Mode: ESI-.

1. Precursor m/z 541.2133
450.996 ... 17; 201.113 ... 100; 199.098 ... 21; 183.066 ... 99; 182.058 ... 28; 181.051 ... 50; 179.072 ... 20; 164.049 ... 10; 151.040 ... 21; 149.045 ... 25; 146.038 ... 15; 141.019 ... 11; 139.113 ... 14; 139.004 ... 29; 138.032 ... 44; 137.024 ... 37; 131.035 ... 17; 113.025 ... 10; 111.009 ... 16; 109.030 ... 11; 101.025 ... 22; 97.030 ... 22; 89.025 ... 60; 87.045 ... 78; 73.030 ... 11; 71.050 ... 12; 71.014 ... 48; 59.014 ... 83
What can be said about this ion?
Tentative composition C22H37O15-. Another ion of the same compound would help confirm this. (p = 0.63) The spectrum may be mixed. Retention time: 279 s. Collision energy 60.

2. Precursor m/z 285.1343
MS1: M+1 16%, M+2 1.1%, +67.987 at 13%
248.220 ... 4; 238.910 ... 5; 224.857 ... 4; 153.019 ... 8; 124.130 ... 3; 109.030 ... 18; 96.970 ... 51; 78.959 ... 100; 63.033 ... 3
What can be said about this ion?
Ion formula C14H21O6-; adduct and structure open. A better scan would help confirm this. Some main peaks are unassigned, so the spectrum may be mixed. Retention time: 261 s. Collision energy 60.

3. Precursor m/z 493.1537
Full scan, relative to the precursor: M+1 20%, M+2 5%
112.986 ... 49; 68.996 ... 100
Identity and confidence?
Likely formula C16H28O10 ([M+CF3COO]-, ion C18H28F3O12-). Likely class: Fatty Acyls. Another ion of the same compound would help confirm this. (p = 0.92). Retention time: 287 s. Collision energy 60.

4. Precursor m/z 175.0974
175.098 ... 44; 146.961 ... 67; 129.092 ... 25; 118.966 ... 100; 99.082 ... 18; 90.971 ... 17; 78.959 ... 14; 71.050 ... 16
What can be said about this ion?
Tentative composition C8H15O4-. Some main peaks are unassigned, so the spectrum may be mixed. The spectrum may be mixed. Retention time: 268 s. Collision energy 60.

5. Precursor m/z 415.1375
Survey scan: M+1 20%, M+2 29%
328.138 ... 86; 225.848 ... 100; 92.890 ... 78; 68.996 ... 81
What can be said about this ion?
Ion formula C16H28ClO10-; adduct and structure open. Another ion of the same compound would help confirm this. Some main peaks are unassigned, so the spectrum may be mixed. Retention time: 288 s. Collision energy 60.

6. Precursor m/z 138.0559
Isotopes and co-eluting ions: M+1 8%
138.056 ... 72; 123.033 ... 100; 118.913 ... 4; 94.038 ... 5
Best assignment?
Likely formula C7H9NO2 ([M-H]-, ion C7H8NO2-). (p = 0.90). Retention time: 252 s. Collision energy 60.

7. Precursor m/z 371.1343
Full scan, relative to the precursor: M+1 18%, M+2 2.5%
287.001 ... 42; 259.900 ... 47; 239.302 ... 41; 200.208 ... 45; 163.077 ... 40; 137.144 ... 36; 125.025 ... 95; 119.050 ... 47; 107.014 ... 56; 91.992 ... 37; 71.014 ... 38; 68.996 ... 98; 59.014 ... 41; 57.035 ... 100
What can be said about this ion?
Tentative composition C17H23O9-. (p = 0.89). Retention time: 279 s. Collision energy 60.

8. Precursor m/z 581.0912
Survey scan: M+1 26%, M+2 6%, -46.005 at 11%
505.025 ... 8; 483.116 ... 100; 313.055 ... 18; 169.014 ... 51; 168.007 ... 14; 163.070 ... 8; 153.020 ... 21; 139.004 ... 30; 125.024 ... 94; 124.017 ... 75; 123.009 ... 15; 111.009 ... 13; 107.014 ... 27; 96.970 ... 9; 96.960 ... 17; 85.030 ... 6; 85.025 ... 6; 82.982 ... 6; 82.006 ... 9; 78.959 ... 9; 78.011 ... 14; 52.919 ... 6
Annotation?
Small ions: 125.024 C6H5O3-, 111.009 C5H3O3-, 85.030 C4H5O2-. No formula scored well. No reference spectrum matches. Retention time: 257 s. Collision energy 60.

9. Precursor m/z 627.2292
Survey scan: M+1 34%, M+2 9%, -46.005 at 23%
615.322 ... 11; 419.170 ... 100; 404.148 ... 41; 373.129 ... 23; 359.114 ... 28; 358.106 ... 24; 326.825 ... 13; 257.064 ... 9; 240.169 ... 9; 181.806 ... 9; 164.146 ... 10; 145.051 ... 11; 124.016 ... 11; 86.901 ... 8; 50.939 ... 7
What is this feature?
Ion formula C29H39O15-; adduct and structure open. (p = 0.99). Retention time: 291 s. Collision energy 60.

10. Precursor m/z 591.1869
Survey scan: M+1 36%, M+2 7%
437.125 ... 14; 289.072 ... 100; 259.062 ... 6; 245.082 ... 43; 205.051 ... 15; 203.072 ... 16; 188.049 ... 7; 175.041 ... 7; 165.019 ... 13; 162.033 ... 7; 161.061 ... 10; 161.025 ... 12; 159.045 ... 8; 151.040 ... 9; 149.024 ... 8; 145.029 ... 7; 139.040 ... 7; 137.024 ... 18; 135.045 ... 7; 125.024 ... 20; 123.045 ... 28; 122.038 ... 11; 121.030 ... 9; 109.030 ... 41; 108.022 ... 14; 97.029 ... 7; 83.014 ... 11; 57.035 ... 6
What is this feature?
Small ions: 149.024 C8H5O3-, 139.040 C7H7O3-, 125.024 C6H5O3-, 123.045 C7H7O2-, 109.030 C6H5O2-, 97.029 C5H5O2-, 83.014 C4H3O2-, 57.035 C3H5O-. Tentative formulas, best first: C32H31O11- (100% of fragment height). If right, neutral C32H32O11, [M-H]-. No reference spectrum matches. Retention time: 288 s. Collision energy 60.

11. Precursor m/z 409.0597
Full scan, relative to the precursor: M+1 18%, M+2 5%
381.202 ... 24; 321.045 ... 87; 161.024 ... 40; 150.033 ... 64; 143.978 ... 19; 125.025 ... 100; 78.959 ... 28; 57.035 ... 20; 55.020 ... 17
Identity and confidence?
Ion formula C18H17O9S-; adduct and structure open. A better scan would help confirm this. (p = 0.93). Retention time: 271 s. Collision energy 60.

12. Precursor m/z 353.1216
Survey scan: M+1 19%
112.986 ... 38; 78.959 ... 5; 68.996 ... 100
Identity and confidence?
Tentative composition C15H22NaO8-. Another ion of the same compound would help confirm this. (p = 0.84). Retention time: 261 s. Collision energy 60.

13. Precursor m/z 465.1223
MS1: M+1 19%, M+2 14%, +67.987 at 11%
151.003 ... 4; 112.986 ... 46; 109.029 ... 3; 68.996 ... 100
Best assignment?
Tentative composition C16H26NaO14-. Another ion of the same compound would help confirm this. (p = 0.55). Retention time: 287 s. Collision energy 60.

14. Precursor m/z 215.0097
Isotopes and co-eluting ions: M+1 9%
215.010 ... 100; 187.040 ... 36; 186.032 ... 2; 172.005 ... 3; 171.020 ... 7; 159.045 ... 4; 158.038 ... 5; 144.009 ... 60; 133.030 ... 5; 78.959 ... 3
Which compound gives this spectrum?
Mass differences fit CO2 to 171.020. Tentative composition C10H3N2O4-. The call may need more than this one scan. (p = 0.84). Retention time: 280 s. Collision energy 60.
Ranked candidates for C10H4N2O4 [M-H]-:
  pyrrolo[3,4-f]isoindole-1,3,5,7-tetrone, O=c1[nH]c(=O)c2cc3c(=O)[nH]c(=O)c3cc12 (31%)
  pyrrolo[3,4-e]isoindole-1,3,6,8-tetrone, O=c1[nH]c(=O)c2c1ccc1c(=O)[nH]c(=O)c12 (6%)
  [1,3]oxazino[4,5-g][3,1]benzoxazine-4,9-dione, O=c1ocnc2cc3c(=O)ocnc3cc12 (4%)
  3,5-diiminofuro[3,4-f][2]benzofuran-1,7-dione, N=c1oc(=O)c2cc3c(=O)oc(=N)c3cc12 (4%)
  something else (55%)

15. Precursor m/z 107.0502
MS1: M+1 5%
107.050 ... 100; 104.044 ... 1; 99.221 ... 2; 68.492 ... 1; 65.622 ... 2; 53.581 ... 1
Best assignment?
Ion formula C7H7O-; adduct and structure open. May be an in-source fragment. Retention time: 287 s. Collision energy 60.

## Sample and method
Source: Quercus ilex
MS platform: Thermo Q Exactive Orbitrap
Treatment: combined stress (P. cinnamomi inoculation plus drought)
Time: day 12
Material: leaf
Method: negative mode
Sample: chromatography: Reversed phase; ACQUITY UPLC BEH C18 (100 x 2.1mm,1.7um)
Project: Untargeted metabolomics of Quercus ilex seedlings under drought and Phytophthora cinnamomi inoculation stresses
